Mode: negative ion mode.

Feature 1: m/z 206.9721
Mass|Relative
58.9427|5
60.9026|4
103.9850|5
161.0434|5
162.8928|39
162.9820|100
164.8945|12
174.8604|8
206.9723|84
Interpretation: Reads as inorganic or metal-containing ion. (p = 0.80). Eluted at 2.0 min. Energy setting: 21.5.

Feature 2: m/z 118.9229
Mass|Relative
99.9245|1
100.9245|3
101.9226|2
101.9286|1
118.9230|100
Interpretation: Reads as inorganic or metal-containing ion. (p = 0.80). Eluted at 2.0 min. Energy setting: 21.5.

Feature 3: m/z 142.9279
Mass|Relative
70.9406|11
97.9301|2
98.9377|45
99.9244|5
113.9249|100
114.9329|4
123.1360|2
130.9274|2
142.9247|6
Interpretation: Reads as inorganic or metal-containing ion. (p = 0.80). Eluted at 2.0 min. Energy setting: 21.5.

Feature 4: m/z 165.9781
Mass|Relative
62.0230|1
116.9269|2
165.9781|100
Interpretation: Reads as inorganic or metal-containing ion. A better scan would help confirm this. (p = 0.78). Eluted at 2.0 min. Energy setting: 21.5.

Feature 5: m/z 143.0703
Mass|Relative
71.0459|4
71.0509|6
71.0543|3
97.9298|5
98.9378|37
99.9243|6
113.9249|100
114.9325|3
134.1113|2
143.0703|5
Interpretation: Reads as inorganic or metal-containing ion. (p = 0.80) The spectrum may be mixed. Eluted at 2.0 min. Energy setting: 21.5.

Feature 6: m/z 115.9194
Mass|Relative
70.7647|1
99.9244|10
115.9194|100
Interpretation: Reads as inorganic or metal-containing ion. A better scan would help confirm this. (p = 0.78). Eluted at 2.0 min. Energy setting: 21.5.

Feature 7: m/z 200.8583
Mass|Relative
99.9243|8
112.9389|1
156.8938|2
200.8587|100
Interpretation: Reads as inorganic or metal-containing ion. A better scan would help confirm this. (p = 0.78). Eluted at 2.0 min. Energy setting: 21.5.

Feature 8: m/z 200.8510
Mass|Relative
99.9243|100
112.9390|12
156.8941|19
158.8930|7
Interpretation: Reads as inorganic or metal-containing ion. A better scan would help confirm this. (p = 0.78) The spectrum may be mixed. Eluted at 2.0 min. Energy setting: 21.5.

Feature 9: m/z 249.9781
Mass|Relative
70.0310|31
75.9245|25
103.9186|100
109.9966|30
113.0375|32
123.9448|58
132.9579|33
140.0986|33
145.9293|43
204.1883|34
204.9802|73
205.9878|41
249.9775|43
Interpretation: Reads as inorganic or metal-containing ion. (p = 0.65) The spectrum may be mixed. Eluted at 2.0 min. Energy setting: 21.5.

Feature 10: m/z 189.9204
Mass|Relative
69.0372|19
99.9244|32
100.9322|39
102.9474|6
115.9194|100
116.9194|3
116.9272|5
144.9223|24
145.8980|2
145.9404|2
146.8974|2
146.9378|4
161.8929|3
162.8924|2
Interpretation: Reads as inorganic or metal-containing ion. (p = 0.80). Eluted at 2.1 min. Energy setting: 21.5.

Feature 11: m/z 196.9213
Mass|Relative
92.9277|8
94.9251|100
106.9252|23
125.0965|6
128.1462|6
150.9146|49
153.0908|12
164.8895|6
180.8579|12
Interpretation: Reads as inorganic or metal-containing ion. A better scan would help confirm this. (p = 0.78). Eluted at 2.1 min. Energy setting: 21.5.

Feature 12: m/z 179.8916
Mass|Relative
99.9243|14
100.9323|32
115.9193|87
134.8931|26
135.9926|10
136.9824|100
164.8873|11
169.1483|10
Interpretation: Reads as inorganic or metal-containing ion. (p = 0.80). Eluted at 2.1 min. Energy setting: 21.5.

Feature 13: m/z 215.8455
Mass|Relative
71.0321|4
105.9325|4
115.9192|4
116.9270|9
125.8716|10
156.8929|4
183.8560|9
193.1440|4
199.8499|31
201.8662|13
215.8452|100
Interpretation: Reads as inorganic or metal-containing ion. (p = 0.80). Eluted at 2.1 min. Energy setting: 21.5.

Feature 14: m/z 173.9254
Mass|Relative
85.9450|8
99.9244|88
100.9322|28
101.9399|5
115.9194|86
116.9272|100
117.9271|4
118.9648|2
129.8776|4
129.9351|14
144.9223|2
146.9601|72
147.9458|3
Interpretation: Reads as inorganic or metal-containing ion. (p = 0.80). Eluted at 2.1 min. Energy setting: 21.5.

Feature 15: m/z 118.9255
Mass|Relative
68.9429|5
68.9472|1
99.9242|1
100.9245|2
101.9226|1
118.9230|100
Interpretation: Reads as inorganic or metal-containing ion. (p = 0.80). Eluted at 2.1 min. Energy setting: 21.5.

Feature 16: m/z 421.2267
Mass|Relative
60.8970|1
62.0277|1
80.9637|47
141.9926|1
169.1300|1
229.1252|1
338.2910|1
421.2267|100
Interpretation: [M-H]- of C20H38O7S; best candidate, uncertain: Docusate, CCCCC(CC)COC(=O)CC(C(=O)OCC(CC)CCCC)S(=O)(=O)O. Eluted at 2.1 min. Energy setting: 21.5.

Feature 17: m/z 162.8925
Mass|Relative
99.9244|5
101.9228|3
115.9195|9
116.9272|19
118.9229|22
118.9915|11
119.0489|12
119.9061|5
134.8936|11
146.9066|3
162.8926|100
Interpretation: Reads as inorganic or metal-containing ion. (p = 0.80). Eluted at 2.1 min. Energy setting: 21.5.

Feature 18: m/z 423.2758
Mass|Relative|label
80.9639|3|
82.9596|4|
125.0965|3|
155.9630|2|
171.1017|100|C9H15O3-
187.0967|6|C9H15O4-
Interpretation: Tentative composition C24H39O6-. A better scan would help confirm this. (p = 0.79). Eluted at 2.2 min. Energy setting: 21.5.

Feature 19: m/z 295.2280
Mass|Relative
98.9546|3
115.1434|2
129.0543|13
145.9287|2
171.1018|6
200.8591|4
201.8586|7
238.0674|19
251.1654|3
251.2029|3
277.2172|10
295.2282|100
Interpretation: The ion is C18H31O3-. The spectrum may be mixed. Eluted at 2.2 min. Energy setting: 21.5.

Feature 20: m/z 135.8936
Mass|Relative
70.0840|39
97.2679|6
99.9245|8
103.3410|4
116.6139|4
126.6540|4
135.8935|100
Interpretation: Reads as inorganic or metal-containing ion. A better scan would help confirm this. (p = 0.78). Eluted at 2.2 min. Energy setting: 21.5.

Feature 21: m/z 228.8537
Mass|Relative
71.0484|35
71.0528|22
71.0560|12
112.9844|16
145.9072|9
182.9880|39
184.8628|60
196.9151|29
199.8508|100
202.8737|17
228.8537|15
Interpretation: Reads as inorganic or metal-containing ion. (p = 0.80). Eluted at 2.2 min. Energy setting: 21.5.

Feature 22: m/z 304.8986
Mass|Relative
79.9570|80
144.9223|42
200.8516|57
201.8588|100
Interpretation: Reads as inorganic or metal-containing ion. (p = 0.80) The spectrum may be mixed. Eluted at 2.2 min. Energy setting: 21.5.

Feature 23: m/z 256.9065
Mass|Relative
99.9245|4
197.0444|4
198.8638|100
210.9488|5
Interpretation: Reads as inorganic or metal-containing ion. A better scan would help confirm this. (p = 0.78). Eluted at 2.2 min. Energy setting: 21.5.

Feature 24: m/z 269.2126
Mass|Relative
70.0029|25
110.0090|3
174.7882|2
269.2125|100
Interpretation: Tentative composition C16H29O3-. A better scan would help confirm this. Eluted at 2.2 min. Energy setting: 21.5.

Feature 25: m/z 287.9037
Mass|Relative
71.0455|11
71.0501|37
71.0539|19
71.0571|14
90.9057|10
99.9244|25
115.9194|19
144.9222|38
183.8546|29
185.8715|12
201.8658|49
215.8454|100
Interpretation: Reads as inorganic or metal-containing ion. (p = 0.80). Eluted at 2.2 min. Energy setting: 21.5.

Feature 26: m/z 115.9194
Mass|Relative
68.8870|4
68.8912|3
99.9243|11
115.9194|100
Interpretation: Reads as inorganic or metal-containing ion. (p = 0.80). Eluted at 2.2 min. Energy setting: 21.5.

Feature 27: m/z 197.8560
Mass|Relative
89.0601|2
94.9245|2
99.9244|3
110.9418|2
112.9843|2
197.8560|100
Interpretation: Reads as inorganic or metal-containing ion. (p = 0.65). Eluted at 2.2 min. Energy setting: 21.5.

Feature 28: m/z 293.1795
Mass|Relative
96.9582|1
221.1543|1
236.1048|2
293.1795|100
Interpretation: Likely Myristyl sulfate, CCCCCCCCCCCCCCOS(=O)(=O)O or a close isomer (C14H30O4S, [M-H]-). Eluted at 2.2 min. Energy setting: 21.5.

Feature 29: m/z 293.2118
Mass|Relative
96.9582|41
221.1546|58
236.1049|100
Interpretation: The ion is C18H29O3-. A better scan would help confirm this. The spectrum may be mixed. Eluted at 2.2 min. Energy setting: 21.5.

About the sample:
Source: Solanum lycopersicum
MS platform: Thermo Q Exactive Plus Orbitrap
Sample: method: C30 reversed phase, negative mode; material: roots; treatment: control (no waterlogging); extract: isopropanol/chloroform/methanol lipid extraction; strain: Moneymaker; chromatography: Reversed phase; Thermo Accucore C30 (150 x 2.1mm,2.6um)
Dataset: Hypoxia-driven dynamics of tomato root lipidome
